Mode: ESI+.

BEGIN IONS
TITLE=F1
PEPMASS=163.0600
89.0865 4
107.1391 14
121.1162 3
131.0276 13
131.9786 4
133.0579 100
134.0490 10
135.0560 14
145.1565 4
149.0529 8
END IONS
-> Ion formula probably C6H11O5+. This scan alone may not settle the call. Much of the strong signal is not assigned to this ion. Elutes at 636 s.

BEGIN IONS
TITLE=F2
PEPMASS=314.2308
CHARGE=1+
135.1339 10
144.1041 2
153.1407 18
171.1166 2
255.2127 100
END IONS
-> Ion formula probably C17H32NO4+. This scan alone may not settle the call. Much of the strong signal is not assigned to this ion. Elutes at 642 s.

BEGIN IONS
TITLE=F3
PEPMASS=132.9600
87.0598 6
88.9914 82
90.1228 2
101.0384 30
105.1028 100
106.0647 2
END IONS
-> Likely inorganic or metal-containing ion. This scan alone may not settle the call. Elutes at 651 s.

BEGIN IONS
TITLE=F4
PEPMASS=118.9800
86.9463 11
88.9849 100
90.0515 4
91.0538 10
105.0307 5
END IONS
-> Likely inorganic or metal-containing ion. Elutes at 659 s.

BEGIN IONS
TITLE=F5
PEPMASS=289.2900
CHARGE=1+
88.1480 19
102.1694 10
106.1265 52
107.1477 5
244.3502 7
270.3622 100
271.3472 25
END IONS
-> Ion formula probably C17H38NO2+. The selected precursor is its M+1 isotope peak. Elutes at 666 s.

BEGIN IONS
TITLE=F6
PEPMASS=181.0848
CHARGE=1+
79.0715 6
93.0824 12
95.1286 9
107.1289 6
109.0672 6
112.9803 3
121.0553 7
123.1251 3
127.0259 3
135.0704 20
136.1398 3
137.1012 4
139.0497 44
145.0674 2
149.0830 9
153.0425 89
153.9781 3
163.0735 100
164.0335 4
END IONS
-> Ion formula probably C10H13O3+. This scan alone may not settle the call. Much of the strong signal is not assigned to this ion. Elutes at 671 s.

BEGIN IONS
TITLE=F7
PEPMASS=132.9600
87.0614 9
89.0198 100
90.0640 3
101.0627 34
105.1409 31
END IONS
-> Likely inorganic or metal-containing ion. This scan alone may not settle the call. Elutes at 675 s.

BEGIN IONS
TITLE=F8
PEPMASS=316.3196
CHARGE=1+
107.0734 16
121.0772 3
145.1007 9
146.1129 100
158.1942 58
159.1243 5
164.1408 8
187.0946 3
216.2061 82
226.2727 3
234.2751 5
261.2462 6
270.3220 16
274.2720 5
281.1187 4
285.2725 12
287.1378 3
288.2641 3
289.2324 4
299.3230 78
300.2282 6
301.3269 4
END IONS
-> Ion formula probably C19H42NO2+. This scan alone may not settle the call. Much of the strong signal is not assigned to this ion. Elutes at 676 s.

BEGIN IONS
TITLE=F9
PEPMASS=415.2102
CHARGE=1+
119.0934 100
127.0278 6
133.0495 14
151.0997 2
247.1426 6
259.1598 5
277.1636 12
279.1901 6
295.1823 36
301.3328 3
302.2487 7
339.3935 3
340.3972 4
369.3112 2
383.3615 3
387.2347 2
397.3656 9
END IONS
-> Ion formula probably C24H31O6+. This scan alone may not settle the call. Much of the strong signal is not assigned to this ion. Elutes at 685 s.

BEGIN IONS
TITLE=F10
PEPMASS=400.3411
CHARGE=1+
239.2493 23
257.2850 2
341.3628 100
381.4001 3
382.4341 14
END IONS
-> Ion formula probably C23H46NO4+. This scan alone may not settle the call. Much of the strong signal is not assigned to this ion. Elutes at 688 s.

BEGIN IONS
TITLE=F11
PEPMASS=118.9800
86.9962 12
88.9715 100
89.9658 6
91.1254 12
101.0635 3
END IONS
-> Likely inorganic or metal-containing ion. This scan alone may not settle the call. Elutes at 692 s.

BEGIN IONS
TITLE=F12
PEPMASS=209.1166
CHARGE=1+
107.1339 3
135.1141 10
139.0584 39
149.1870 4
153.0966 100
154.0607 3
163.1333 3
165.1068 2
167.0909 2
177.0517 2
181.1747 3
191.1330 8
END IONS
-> Ion formula C12H17O3+; adduct and structure open. This scan alone may not settle the call. Much of the strong signal is not assigned to this ion. Elutes at 692 s.

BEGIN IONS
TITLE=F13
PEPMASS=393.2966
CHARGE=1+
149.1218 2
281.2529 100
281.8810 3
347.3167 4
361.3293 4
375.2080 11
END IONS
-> Ion formula probably C22H42NaO4+. Another ion of the same compound would help confirm this. Much of the strong signal is not assigned to this ion. Elutes at 696 s.

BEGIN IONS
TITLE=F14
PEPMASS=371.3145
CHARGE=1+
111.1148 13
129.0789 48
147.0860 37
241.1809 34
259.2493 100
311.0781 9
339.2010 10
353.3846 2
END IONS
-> Ion formula probably C22H43O4+. This scan alone may not settle the call. Much of the strong signal is not assigned to this ion. Elutes at 700 s.

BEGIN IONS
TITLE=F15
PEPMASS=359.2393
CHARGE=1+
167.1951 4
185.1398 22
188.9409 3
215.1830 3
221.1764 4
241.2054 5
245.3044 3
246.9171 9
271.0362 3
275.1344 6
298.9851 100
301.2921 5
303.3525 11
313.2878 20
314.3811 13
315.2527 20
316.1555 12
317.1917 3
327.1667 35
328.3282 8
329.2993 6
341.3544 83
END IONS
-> Likely siloxane background ion. This scan alone may not settle the call. Elutes at 709 s.

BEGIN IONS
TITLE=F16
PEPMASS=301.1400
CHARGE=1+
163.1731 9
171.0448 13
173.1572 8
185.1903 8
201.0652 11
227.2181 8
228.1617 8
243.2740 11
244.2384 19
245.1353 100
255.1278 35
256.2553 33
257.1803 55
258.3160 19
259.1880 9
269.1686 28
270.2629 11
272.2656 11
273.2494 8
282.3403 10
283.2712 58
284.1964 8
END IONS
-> Ion formula C16H22NaO4+; adduct and structure open. Another ion of the same compound would help confirm this. Much of the strong signal is not assigned to this ion. Elutes at 714 s.

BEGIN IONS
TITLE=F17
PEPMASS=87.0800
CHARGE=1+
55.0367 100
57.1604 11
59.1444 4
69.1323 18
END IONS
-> Ion formula probably C5H11O+. This scan alone may not settle the call. Much of the strong signal is not assigned to this ion. Elutes at 717 s.

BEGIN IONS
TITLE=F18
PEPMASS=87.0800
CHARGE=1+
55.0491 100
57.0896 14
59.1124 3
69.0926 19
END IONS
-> Ion formula C5H11O+; adduct and structure open. This scan alone may not settle the call. Much of the strong signal is not assigned to this ion. Elutes at 718 s.

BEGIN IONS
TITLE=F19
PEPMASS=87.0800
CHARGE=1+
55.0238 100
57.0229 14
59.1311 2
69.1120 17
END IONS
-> Ion formula probably C5H11O+. This scan alone may not settle the call. Much of the strong signal is not assigned to this ion. Elutes at 720 s.

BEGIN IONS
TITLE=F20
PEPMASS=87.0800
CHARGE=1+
55.0551 100 C4H7+ (loss of CH4O)
57.1361 13
59.1498 4
69.0579 13
END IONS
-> Ion C5H11O+, likely [M+H]+ of C5H10O; structure open. This scan alone may not settle the call. Elutes at 724 s.
Candidates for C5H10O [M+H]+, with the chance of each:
  Pentanal, CCCCC=O 6%
  2-Pentanone, CCCC(C)=O 5%
  Isovaleraldehyde, CC(C)CC=O 4%
  not listed 85%

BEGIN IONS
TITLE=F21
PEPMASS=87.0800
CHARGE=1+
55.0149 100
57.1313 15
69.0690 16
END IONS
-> Ion formula probably C5H11O+. This scan alone may not settle the call. Much of the strong signal is not assigned to this ion. Elutes at 724 s.

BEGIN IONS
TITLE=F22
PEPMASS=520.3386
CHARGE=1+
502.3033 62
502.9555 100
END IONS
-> Ion formula probably C26H51NO7P+. This scan alone may not settle the call. Much of the strong signal is not assigned to this ion. Elutes at 729 s.

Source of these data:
Sample origin: Homo sapiens
Mass spectrometer: LTQ Orbitrap Velos (Thermo Scientific)
Study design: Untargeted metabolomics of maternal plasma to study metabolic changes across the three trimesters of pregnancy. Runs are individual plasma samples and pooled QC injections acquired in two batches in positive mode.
Material: maternal plasma
Title: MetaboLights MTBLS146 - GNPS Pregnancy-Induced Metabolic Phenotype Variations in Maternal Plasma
Tags: Homo sapiens
